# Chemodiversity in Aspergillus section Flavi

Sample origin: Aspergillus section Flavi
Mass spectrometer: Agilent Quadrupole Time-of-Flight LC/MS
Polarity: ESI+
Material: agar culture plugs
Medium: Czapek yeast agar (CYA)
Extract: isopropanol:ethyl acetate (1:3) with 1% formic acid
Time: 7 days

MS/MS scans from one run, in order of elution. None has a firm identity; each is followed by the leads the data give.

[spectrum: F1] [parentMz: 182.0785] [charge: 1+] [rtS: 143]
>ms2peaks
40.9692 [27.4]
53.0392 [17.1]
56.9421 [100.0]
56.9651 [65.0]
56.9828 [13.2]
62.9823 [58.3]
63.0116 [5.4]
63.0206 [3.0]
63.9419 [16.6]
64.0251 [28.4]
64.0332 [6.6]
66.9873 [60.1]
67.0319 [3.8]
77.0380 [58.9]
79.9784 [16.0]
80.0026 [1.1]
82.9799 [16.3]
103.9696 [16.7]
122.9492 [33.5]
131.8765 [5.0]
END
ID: Tentative composition C7H13NNaO3+. This scan alone may not settle the call. Much of the strong signal is not assigned to this ion.

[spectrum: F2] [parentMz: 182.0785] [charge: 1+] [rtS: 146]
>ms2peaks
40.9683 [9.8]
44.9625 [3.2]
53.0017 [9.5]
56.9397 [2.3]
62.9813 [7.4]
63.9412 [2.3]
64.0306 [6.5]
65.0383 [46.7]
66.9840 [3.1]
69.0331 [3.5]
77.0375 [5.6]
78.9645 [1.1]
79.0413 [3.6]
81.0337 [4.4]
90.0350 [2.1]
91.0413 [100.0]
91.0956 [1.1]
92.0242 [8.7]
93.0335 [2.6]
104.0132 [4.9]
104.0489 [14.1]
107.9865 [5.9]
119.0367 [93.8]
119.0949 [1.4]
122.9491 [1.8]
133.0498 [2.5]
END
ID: Tentative composition C7H13NNaO3+. This scan alone may not settle the call.
Annotated peaks: 104.0489: C7H6N+ (loss of H7NaO3) | 91.0413: C6H5N+• | 81.0337: C5H5O+ | 77.0375: C6H5+ | 65.0383: C5H5+ | 53.0017: C3HO+

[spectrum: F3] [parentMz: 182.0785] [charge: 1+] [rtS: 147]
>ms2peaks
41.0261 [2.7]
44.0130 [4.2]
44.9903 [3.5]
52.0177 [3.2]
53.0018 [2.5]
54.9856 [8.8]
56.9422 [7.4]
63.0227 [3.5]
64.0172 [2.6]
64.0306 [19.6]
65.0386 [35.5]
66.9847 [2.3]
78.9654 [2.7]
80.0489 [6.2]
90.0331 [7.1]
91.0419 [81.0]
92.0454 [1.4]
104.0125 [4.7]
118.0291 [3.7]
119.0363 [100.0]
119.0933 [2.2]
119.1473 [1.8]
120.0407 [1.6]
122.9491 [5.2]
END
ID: Tentative composition C7H13NNaO3+. This scan alone may not settle the call.
Annotated peaks: 91.0419: C6H5N+• | 90.0331: C6H4N+ (loss of CH9NaO3) | 80.0489: C5H6N+ | 65.0386: C5H5+ | 64.0306: C5H4+• | 44.0130: CH2NO+

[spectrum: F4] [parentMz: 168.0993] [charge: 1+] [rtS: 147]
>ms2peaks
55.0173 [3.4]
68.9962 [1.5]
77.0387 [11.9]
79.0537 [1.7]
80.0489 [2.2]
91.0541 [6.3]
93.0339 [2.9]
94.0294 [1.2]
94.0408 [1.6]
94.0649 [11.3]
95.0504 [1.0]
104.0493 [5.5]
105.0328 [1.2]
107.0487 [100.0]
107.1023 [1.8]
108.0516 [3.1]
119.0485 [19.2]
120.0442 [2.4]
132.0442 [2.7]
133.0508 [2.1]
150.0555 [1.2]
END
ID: The ion is C7H15NNaO2+. This ion alone may not settle the call. Much of the strong signal is not assigned to this ion.

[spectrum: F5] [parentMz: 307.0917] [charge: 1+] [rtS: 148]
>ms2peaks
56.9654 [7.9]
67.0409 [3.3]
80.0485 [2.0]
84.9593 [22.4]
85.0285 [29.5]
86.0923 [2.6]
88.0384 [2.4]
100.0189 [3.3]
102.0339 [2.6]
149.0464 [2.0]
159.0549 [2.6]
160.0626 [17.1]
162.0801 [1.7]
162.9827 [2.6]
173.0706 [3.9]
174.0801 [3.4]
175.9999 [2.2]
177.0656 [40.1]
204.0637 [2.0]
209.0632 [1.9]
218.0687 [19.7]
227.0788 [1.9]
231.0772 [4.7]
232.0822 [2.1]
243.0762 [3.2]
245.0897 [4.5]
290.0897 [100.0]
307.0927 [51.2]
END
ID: Candidate ion formulas, none certain: C14H15N2O6+ (74% of fragment height). The first would be C14H14N2O6 as [M+H]+. Under C14H15N2O6+: peaks explained: 231.0772 C12H11N2O3+, 177.0656 C9H9N2O2+, 85.0285 C4H5O2+. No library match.

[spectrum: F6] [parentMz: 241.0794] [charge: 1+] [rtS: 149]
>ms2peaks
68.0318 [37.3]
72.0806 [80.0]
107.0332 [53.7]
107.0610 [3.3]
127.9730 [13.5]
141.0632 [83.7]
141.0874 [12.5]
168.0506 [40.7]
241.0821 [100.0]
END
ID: Low-mass fragments fit 107.0332 C3H7O4+, 72.0806 C4H10N+. Candidate ion formulas, none certain: C8H14N2NaO5+ (87% of fragment height). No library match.

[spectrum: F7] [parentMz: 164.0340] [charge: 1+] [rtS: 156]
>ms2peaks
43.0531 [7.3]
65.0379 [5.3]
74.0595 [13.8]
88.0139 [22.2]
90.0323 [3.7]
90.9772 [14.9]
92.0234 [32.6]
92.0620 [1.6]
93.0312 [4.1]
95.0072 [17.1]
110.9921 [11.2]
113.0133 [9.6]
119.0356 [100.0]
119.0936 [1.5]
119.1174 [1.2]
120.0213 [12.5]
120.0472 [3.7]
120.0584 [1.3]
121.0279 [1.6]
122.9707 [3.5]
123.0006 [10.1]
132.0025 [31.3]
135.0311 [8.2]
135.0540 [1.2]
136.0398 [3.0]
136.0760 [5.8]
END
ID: Likely formula C8H5NO3 ([M+H]+, ion C8H6NO3+). Much of the strong signal is not assigned to this ion.

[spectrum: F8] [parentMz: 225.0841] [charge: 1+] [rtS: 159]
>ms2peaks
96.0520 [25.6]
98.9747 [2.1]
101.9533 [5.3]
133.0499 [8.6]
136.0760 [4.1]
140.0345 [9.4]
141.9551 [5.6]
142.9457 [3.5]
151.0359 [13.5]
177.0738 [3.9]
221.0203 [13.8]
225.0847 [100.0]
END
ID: No confident formula. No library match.

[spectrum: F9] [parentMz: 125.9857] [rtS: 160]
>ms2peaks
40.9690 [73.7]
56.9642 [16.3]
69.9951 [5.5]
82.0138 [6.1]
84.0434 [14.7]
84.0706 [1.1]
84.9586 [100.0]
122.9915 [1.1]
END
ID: Likely inorganic or metal-containing ion.

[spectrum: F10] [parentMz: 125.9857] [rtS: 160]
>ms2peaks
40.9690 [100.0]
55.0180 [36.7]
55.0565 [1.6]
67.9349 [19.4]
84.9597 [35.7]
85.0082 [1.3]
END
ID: Likely inorganic or metal-containing ion.

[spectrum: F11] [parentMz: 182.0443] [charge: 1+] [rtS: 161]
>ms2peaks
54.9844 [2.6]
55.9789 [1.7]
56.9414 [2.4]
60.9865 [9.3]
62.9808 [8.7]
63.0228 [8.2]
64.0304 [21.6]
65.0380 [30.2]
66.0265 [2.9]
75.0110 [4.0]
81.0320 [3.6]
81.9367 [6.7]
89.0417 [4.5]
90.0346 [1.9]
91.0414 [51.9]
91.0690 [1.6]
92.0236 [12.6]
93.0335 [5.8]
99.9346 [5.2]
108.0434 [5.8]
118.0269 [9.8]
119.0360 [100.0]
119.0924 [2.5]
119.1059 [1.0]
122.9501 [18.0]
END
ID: Tentative composition C8H8NO4+.
Annotated peaks: 119.0360: C7H5NO+• | 108.0434: C6H6NO+ (loss of C2H2O3) | 93.0335: C6H5O+ (loss of C2H3NO3) | 91.0414: C6H5N+• | 65.0380: C5H5+ | 64.0304: C5H4+• | 63.0228: C5H3+

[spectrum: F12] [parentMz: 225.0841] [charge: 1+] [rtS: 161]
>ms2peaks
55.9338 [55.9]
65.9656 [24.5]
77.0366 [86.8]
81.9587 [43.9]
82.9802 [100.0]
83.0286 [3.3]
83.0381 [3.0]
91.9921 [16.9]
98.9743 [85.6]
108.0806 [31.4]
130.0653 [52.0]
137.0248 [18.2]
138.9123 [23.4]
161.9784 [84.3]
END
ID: No confident formula. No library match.

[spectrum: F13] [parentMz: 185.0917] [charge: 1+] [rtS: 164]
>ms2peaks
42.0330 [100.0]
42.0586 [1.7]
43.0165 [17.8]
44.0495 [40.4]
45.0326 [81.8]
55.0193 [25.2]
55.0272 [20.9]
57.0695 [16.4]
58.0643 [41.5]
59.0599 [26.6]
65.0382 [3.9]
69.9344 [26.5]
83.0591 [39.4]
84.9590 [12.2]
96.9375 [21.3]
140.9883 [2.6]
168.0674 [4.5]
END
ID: Likely formula C8H12N2O3 ([M+H]+, ion C8H13N2O3+).
Annotated peaks: 59.0599: C2H7N2+ | 58.0643: C3H8N+ | 57.0695: C4H9+ | 45.0326: C2H5O+ | 44.0495: C2H6N+ | 42.0330: C2H4N+

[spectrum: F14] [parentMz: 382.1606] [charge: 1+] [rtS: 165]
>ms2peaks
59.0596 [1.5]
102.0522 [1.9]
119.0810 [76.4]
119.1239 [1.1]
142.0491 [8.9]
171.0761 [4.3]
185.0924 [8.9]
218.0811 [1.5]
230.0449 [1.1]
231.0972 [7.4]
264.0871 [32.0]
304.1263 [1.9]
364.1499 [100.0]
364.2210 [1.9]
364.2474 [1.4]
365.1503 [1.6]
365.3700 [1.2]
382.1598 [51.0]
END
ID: Likely formula C17H23N3O7 ([M+H]+, ion C17H24N3O7+). Class: Carboxylic acids and derivatives. This scan alone may not settle the call.
Annotated peaks: 382.1598: precursor | 364.1499: C17H22N3O6+ (loss of H2O) | 264.0871: C13H14NO5+ | 231.0972: C9H15N2O5+ | 185.0924: C8H13N2O3+ | 171.0761: C7H11N2O3+ | 142.0491: C6H8NO3+ | 119.0810: C4H11N2O2+

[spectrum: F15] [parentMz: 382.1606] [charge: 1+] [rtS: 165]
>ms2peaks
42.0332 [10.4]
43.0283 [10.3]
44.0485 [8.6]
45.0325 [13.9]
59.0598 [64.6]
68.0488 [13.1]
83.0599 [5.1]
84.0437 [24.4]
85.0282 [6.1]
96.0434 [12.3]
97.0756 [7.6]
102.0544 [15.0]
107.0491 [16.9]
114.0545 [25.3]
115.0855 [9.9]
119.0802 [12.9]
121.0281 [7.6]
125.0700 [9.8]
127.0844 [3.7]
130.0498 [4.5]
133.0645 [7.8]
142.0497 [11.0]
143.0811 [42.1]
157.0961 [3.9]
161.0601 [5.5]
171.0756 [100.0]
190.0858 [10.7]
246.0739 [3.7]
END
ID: Tentative composition C17H24N3O7+.
Annotated peaks: 190.0858: C11H12NO2+ | 171.0756: C7H11N2O3+ | 161.0601: C10H9O2+ | 143.0811: C6H11N2O2+ | 142.0497: C6H8NO3+ | 133.0645: C9H9O+ | 130.0498: C5H8NO3+ | 125.0700: C6H9N2O+ | 121.0281: C7H5O2+ | 119.0802: C4H11N2O2+ | 115.0855: C5H11N2O+ | 114.0545: C5H8NO2+ | 107.0491: C7H7O+ | 102.0544: C4H8NO2+ | 97.0756: C5H9N2+ | 96.0434: C5H6NO+ | 85.0282: C4H5O2+ | 84.0437: C4H6NO+ | 83.0599: C4H7N2+ | 68.0488: C4H6N+ | 59.0598: C2H7N2+ | 45.0325: C2H5O+ | 44.0485: C2H6N+ | 42.0332: C2H4N+
